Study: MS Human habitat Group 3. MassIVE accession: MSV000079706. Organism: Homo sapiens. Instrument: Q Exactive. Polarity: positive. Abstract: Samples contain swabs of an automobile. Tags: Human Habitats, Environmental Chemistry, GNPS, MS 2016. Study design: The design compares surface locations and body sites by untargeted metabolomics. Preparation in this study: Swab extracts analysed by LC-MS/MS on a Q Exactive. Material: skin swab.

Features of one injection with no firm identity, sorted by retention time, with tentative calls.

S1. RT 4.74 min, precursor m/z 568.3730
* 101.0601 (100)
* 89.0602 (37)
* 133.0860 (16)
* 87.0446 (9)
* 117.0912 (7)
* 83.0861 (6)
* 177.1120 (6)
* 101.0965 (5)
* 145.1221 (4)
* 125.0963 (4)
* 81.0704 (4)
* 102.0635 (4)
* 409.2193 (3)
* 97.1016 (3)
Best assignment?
By mass alone: 117.0912 C6H13O2+, 101.0601 C5H9O2+, 89.0602 C4H9O2+, 87.0446 C4H7O2+, 83.0861 C6H11+. Often a marker: 89.0602 (polyethylene glycol unit); isomers are possible.

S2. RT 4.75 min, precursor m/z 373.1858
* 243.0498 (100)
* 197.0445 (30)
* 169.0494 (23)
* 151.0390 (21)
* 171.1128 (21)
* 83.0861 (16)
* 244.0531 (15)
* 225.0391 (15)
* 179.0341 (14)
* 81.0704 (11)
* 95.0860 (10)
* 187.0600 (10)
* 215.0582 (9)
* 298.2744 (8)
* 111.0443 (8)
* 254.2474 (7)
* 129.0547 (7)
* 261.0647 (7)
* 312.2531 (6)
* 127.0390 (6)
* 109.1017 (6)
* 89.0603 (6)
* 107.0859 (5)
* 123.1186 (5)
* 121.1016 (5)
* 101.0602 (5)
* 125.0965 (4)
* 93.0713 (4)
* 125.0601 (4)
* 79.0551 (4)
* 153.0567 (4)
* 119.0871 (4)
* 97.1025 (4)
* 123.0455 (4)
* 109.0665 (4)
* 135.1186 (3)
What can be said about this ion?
Ion formula probably C18H29O8+. This spectrum alone may not be enough to confirm it.
Peaks: 243.0498 = C10H11O7+ | 197.0445 = C9H9O5+ | 187.0600 = C8H11O5+ | 179.0341 = C9H7O4+ | 169.0494 = C8H9O4+ | 151.0390 = C8H7O3+ | 129.0547 = C6H9O3+ | 127.0390 = C6H7O3+ | 125.0965 = C8H13O+ | 125.0601 = C7H9O2+ | 121.1016 = C9H13+ | 111.0443 = C6H7O2+ | 109.1017 = C8H13+ | 107.0859 = C8H11+ | 101.0602 = C5H9O2+ | 95.0860 = C7H11+ | 89.0603 = C4H9O2+ | 83.0861 = C6H11+ | 81.0704 = C6H9+ | 79.0551 = C6H7+

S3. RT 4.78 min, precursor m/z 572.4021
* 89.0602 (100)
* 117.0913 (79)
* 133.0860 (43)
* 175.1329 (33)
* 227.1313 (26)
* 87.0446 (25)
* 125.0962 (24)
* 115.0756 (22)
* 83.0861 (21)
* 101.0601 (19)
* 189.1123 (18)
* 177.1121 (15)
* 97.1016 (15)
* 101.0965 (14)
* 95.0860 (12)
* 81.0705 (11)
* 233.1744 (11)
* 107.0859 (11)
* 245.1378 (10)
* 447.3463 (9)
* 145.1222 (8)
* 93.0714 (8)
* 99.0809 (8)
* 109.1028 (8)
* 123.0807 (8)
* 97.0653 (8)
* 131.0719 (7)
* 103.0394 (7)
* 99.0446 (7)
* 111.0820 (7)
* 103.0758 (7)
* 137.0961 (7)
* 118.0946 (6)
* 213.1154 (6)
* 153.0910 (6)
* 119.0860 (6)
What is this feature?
Ion formula probably C27H58NO11+. This spectrum alone may not be enough to confirm it.
Peaks: 233.1744 = C12H25O4+ | 227.1313 = C15H17NO+• | 189.1123 = C9H17O4+ | 175.1329 = C9H19O3+ | 153.0910 = C9H13O2+ | 145.1222 = C8H17O2+ | 137.0961 = C9H13O+ | 125.0962 = C8H13O+ | 123.0807 = C8H11O+ | 119.0860 = C9H11+ | 117.0913 = C6H13O2+ | 115.0756 = C6H11O2+ | 107.0859 = C8H11+ | 103.0758 = C5H11O2+ | 103.0394 = C4H7O3+ | 101.0965 = C6H13O+ | 101.0601 = C5H9O2+ | 99.0809 = C6H11O+ | 99.0446 = C5H7O2+ | 97.1016 = C7H13+ | 97.0653 = C6H9O+ | 95.0860 = C7H11+ | 89.0602 = C4H9O2+ | 87.0446 = C4H7O2+ | 83.0861 = C6H11+ | 81.0705 = C6H9+

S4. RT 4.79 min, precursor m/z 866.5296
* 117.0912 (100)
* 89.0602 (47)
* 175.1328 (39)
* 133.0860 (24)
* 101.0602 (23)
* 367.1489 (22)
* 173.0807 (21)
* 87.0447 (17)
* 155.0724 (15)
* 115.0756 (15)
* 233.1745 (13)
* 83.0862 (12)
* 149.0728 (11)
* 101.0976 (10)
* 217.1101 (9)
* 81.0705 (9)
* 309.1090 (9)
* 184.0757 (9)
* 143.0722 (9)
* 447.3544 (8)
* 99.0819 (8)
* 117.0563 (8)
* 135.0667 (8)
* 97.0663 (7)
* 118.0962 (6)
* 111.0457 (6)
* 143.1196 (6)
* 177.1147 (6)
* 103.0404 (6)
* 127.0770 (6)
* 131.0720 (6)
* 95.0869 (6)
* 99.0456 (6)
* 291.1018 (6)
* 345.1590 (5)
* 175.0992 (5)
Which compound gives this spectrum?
By mass alone: 135.0667 C6H7N4+, 117.0912 C6H13O2+, 115.0756 C6H11O2+, 101.0602 C5H9O2+, 89.0602 C4H9O2+, 87.0447 C4H7O2+, 83.0862 C6H11+, 81.0705 C6H9+. Often a marker: 89.0602 (polyethylene glycol unit); isomers are possible.

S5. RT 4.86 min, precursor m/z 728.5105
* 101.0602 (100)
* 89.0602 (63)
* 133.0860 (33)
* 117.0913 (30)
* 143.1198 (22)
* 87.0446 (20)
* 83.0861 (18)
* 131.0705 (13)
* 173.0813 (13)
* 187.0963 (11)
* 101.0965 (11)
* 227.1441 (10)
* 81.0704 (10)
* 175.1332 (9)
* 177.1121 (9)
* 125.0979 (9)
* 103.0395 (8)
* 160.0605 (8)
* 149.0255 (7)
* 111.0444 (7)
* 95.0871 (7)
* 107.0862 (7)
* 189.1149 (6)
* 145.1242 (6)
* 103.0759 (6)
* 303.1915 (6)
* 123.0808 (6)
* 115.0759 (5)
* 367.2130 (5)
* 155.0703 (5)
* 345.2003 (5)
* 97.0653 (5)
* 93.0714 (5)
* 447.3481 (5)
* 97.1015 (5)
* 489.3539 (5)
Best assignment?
By mass alone: 131.0705 C6H11O3+, 123.0808 C8H11O+, 117.0913 C6H13O2+, 115.0759 C6H11O2+, 111.0444 C6H7O2+, 107.0862 C8H11+, 103.0759 C5H11O2+, 103.0395 C4H7O3+, 101.0965 C6H13O+, 101.0602 C5H9O2+, 89.0602 C4H9O2+, 87.0446 C4H7O2+, 83.0861 C6H11+, 81.0704 C6H9+. Often a marker: 89.0602 (polyethylene glycol unit); isomers are possible.

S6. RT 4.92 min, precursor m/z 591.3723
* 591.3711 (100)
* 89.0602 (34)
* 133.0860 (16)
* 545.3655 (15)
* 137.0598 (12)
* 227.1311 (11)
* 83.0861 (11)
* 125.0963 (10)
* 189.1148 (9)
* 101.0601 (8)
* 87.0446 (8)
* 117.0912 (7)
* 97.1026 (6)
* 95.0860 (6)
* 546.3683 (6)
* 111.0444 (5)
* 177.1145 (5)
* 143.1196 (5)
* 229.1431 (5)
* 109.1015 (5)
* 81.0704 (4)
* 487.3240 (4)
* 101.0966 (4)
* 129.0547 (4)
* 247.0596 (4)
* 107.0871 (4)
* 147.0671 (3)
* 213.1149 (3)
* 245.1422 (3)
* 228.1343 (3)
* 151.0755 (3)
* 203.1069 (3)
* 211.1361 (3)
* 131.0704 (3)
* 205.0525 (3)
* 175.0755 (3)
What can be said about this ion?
By mass alone: 147.0671 C7H7N4+, 131.0704 C6H11O3+, 129.0547 C6H9O3+, 125.0963 C8H13O+, 117.0912 C6H13O2+, 111.0444 C6H7O2+, 109.1015 C8H13+, 101.0966 C6H13O+, 101.0601 C5H9O2+, 95.0860 C7H11+, 89.0602 C4H9O2+, 87.0446 C4H7O2+, 83.0861 C6H11+, 81.0704 C6H9+. Often a marker: 89.0602 (polyethylene glycol unit); isomers are possible.

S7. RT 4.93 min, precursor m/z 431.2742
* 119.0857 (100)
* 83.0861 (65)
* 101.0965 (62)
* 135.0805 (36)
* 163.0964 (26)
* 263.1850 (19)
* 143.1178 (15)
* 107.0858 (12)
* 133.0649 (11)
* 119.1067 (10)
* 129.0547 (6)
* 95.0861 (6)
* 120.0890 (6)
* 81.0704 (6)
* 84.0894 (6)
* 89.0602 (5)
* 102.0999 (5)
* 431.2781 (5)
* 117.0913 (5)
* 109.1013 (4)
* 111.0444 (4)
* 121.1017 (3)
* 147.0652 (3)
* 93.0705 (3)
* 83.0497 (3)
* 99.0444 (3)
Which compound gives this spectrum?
By mass alone: 135.0805 C9H11O+, 129.0547 C6H9O3+, 119.1067 C6H15O2+, 119.0857 C9H11+, 107.0858 C8H11+, 101.0965 C6H13O+, 95.0861 C7H11+, 89.0602 C4H9O2+, 83.0861 C6H11+, 81.0704 C6H9+. Candidate ion formulas, none certain: C21H39N2O7+, score 0.11.

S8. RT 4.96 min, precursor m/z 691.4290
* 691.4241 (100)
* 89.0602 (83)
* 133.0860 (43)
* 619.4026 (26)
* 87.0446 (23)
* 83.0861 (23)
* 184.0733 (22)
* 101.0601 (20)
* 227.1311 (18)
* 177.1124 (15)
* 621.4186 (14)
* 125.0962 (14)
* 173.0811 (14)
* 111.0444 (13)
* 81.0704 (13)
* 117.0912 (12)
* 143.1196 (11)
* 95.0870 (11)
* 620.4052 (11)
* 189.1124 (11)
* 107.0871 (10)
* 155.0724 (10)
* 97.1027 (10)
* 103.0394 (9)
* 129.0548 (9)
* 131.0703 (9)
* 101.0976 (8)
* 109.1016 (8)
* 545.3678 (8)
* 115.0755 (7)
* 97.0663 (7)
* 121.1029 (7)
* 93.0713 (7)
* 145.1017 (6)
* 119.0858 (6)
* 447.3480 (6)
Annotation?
By mass alone: 145.1017 C11H13+, 131.0703 C6H11O3+, 129.0548 C6H9O3+, 125.0962 C8H13O+, 119.0858 C9H11+, 117.0912 C6H13O2+, 115.0755 C6H11O2+, 111.0444 C6H7O2+, 109.1016 C8H13+, 103.0394 C4H7O3+, 101.0601 C5H9O2+, 89.0602 C4H9O2+, 87.0446 C4H7O2+, 83.0861 C6H11+, 81.0704 C6H9+. Often a marker: 89.0602 (polyethylene glycol unit); isomers are possible.

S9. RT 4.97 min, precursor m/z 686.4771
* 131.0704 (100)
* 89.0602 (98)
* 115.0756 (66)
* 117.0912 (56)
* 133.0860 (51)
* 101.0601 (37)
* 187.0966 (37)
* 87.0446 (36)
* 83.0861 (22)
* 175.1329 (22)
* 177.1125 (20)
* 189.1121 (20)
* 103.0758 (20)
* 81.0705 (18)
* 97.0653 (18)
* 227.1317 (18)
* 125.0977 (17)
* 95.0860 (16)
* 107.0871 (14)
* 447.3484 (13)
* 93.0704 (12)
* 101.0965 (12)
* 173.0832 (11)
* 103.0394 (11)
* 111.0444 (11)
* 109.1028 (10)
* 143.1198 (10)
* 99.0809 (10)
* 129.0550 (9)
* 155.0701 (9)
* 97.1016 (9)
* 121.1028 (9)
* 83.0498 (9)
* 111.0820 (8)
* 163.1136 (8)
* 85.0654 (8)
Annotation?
By mass alone: 131.0704 C6H11O3+, 129.0550 C6H9O3+, 117.0912 C6H13O2+, 115.0756 C6H11O2+, 111.0444 C6H7O2+, 103.0758 C5H11O2+, 103.0394 C4H7O3+, 101.0965 C6H13O+, 101.0601 C5H9O2+, 99.0809 C6H11O+, 97.1016 C7H13+, 97.0653 C6H9O+, 95.0860 C7H11+, 93.0704 C7H9+, 89.0602 C4H9O2+, 87.0446 C4H7O2+, 85.0654 C5H9O+, 83.0861 C6H11+, 83.0498 C5H7O+, 81.0705 C6H9+. Often a marker: 89.0602 (polyethylene glycol unit); isomers are possible. Candidate ion formulas, none certain: C37H69NO8P+, score 0.44.

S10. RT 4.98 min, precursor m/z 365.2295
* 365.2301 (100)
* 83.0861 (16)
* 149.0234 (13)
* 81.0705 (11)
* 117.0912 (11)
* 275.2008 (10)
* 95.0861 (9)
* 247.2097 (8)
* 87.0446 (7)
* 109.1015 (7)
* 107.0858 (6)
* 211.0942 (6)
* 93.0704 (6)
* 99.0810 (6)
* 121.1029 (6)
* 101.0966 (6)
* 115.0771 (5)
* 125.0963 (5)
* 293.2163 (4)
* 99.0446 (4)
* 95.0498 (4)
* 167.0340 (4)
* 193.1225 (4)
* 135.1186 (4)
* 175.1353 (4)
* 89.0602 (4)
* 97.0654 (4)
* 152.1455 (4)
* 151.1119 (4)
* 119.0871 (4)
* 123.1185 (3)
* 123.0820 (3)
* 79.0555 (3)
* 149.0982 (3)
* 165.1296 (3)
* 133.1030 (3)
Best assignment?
Likely formula C19H34O5 ([M+Na]+, ion C19H34NaO5+). This ion alone may not settle the call.
Peaks: 365.2301 = C19H34NaO5+ (precursor) | 275.2008 = C18H27O2+ | 211.0942 = C9H16NaO4+ | 193.1225 = C12H17O2+ | 151.1119 = C10H15O+ | 125.0963 = C8H13O+ | 117.0912 = C6H13O2+ | 109.1015 = C8H13+ | 107.0858 = C8H11+ | 101.0966 = C6H13O+ | 99.0810 = C6H11O+ | 99.0446 = C5H7O2+ | 97.0654 = C6H9O+ | 95.0861 = C7H11+ | 95.0498 = C6H7O+ | 93.0704 = C7H9+ | 87.0446 = C4H7O2+ | 83.0861 = C6H11+ | 81.0705 = C6H9+

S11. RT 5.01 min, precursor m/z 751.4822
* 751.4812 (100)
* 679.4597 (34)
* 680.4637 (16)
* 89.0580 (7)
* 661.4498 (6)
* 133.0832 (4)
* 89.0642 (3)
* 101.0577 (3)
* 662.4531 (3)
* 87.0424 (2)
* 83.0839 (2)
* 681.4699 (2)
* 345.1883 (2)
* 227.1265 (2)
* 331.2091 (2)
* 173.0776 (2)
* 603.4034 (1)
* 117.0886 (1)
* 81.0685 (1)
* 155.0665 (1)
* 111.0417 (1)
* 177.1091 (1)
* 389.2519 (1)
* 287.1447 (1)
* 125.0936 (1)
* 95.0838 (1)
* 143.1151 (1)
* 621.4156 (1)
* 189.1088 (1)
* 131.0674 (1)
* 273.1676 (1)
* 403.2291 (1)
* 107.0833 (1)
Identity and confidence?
Ion formula probably C36H72NaO14+. This ion alone may not settle the call.
Peaks: 751.4812 = C36H72NaO14+ (precursor) | 679.4597 = C33H68NaO12+ | 661.4498 = C33H66NaO11+ | 345.1883 = C15H30NaO7+ | 331.2091 = C15H32NaO6+ | 227.1265 = C10H20NaO4+ | 111.0417 = C4H8NaO2+

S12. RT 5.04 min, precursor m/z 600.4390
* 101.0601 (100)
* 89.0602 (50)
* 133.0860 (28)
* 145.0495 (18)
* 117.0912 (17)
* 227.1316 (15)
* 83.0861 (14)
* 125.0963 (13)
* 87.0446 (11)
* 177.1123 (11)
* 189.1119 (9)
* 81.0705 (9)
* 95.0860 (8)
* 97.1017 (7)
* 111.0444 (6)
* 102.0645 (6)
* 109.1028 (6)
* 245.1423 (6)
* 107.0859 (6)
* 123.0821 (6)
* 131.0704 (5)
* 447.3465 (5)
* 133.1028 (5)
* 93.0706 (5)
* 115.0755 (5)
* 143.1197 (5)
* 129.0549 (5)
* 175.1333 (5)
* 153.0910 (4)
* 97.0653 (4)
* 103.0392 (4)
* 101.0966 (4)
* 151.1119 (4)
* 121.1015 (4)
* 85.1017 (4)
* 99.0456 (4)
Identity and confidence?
By mass alone: 131.0704 C6H11O3+, 125.0963 C8H13O+, 117.0912 C6H13O2+, 111.0444 C6H7O2+, 107.0859 C8H11+, 101.0601 C5H9O2+, 97.1017 C7H13+, 95.0860 C7H11+, 89.0602 C4H9O2+, 87.0446 C4H7O2+, 83.0861 C6H11+, 81.0705 C6H9+. Often a marker: 89.0602 (polyethylene glycol unit); isomers are possible.

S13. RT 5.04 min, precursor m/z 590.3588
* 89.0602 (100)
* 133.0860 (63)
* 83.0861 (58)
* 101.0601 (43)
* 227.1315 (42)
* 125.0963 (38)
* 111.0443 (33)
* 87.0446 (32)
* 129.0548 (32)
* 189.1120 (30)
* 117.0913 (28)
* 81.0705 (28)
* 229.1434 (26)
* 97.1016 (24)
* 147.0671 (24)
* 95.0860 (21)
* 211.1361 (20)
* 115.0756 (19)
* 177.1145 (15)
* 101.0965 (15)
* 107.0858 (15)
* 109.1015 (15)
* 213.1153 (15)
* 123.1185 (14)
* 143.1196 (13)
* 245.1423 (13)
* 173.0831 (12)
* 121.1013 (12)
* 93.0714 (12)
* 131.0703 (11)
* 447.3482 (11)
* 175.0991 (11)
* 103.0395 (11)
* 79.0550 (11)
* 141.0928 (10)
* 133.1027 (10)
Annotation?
By mass alone: 147.0671 C7H7N4+, 131.0703 C6H11O3+, 129.0548 C6H9O3+, 125.0963 C8H13O+, 121.1013 C9H13+, 117.0913 C6H13O2+, 115.0756 C6H11O2+, 111.0443 C6H7O2+, 109.1015 C8H13+, 107.0858 C8H11+, 103.0395 C4H7O3+, 101.0965 C6H13O+, 101.0601 C5H9O2+, 97.1016 C7H13+, 95.0860 C7H11+, 89.0602 C4H9O2+, 87.0446 C4H7O2+, 83.0861 C6H11+, 81.0705 C6H9+, 79.0550 C6H7+. Often a marker: 89.0602 (polyethylene glycol unit); isomers are possible.

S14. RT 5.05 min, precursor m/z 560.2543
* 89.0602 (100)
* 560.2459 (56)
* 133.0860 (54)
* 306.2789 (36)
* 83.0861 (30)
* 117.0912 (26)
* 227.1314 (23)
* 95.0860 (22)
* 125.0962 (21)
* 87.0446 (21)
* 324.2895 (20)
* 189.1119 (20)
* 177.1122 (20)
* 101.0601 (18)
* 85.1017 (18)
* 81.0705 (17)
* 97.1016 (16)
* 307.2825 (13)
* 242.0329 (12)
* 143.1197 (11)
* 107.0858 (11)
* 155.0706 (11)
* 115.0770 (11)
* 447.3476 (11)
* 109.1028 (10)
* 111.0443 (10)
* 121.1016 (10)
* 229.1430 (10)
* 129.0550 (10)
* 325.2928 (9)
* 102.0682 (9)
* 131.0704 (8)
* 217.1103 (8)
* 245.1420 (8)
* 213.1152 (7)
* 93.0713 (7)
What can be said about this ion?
Candidate ion formulas, none certain: C22H42NO15+, score 0.67. Under C22H42NO15+: fragments: 229.1430 C12H21O4+, 189.1119 C9H17O4+, 155.0706 C8H11O3+, 131.0704 C6H11O3+, 129.0550 C6H9O3+, 125.0962 C8H13O+, 121.1016 C9H13+, 117.0912 C6H13O2+, 111.0443 C6H7O2+, 107.0858 C8H11+, 101.0601 C5H9O2+, 97.1016 C7H13+, 95.0860 C7H11+, 89.0602 C4H9O2+, 87.0446 C4H7O2+, 85.1017 C6H13+, 83.0861 C6H11+, 81.0705 C6H9+.

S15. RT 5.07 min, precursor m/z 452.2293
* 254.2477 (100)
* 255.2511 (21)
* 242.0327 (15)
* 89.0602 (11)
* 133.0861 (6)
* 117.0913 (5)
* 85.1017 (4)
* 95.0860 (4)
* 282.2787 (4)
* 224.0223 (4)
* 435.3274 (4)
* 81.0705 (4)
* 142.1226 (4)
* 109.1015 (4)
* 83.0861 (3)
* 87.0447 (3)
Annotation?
Ion formula probably C20H38NO8S+.
Peaks: 282.2787 = C18H36NO+ | 254.2477 = C16H32NO+ | 242.0327 = C6H12NO7S+ | 117.0913 = C6H13O2+ | 95.0860 = C7H11+ | 89.0602 = C4H9O2+ | 85.1017 = C6H13+
Chance of each structure for C20H37NO8S [M+H]+: 4-oxo-2-sulfo-4-[2-(tetradecanoylamino)ethoxy]butanoic acid, CCCCCCCCCCCCCC(O)=NCCOC(=O)CC(C(=O)O)S(=O)(=O)O, p=19% | other, p=81%
